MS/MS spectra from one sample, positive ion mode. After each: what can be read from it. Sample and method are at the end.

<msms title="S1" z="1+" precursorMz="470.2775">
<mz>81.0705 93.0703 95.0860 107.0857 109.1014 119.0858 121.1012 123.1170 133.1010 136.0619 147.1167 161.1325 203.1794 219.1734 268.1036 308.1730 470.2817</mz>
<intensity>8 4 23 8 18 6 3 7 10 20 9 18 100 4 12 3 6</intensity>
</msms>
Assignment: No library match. No formula scored well. Small ions: 161.1325 C12H17+, 147.1167 C11H15+, 136.0619 C5H6N5+, 133.1010 C10H13+, 123.1170 C9H15+, 119.0858 C9H11+, 109.1014 C8H13+, 107.0857 C8H11+, 95.0860 C7H11+, 81.0705 C6H9+. Possible markers: 136.0619 (protonated adenine). It comes off at 272 s.

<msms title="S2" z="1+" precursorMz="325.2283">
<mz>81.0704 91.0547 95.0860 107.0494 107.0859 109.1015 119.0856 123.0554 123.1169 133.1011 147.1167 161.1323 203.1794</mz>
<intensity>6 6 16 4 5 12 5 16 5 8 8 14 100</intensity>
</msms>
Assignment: Ion formula probably C21H29N2O+. Estimated probability 0.51. It comes off at 274 s.
Peak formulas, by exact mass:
- m/z 81.0704 C6H9+
- m/z 91.0547 C7H7+
- m/z 95.0860 C7H11+
- m/z 107.0494 C7H7O+
- m/z 107.0859 C8H11+
- m/z 109.1015 C8H13+
- m/z 119.0856 C9H11+
- m/z 123.0554 C6H7N2O+
- m/z 123.1169 C9H15+
- m/z 133.1011 C10H13+
- m/z 147.1167 C11H15+
- m/z 161.1323 C12H17+
- m/z 203.1794 C15H23+

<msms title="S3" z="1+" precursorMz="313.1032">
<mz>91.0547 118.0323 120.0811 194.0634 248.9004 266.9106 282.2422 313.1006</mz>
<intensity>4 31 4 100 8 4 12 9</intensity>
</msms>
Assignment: Ion formula probably C14H21N2O2S2+. Estimated probability 0.51. It comes off at 274 s.
Peak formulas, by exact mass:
- m/z 118.0323 C4H8NOS+
- m/z 194.0634 C10H12NOS+
- m/z 313.1006 C14H21N2O2S2+ (precursor)

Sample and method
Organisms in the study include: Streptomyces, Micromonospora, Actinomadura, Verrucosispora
Mass spectrometer: Q Exactive
Preparation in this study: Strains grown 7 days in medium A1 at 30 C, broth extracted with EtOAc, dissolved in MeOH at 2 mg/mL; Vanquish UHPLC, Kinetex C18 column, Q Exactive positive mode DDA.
Sample: strain: PTE-049; extract: ethyl acetate; material: bacterial culture crude extract; method: Q Exactive, C18, positive mode; time: 7 days; medium: medium A1
Study: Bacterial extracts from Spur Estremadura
Tags: Spur Estremadura, Bacteria, Marine bacteria
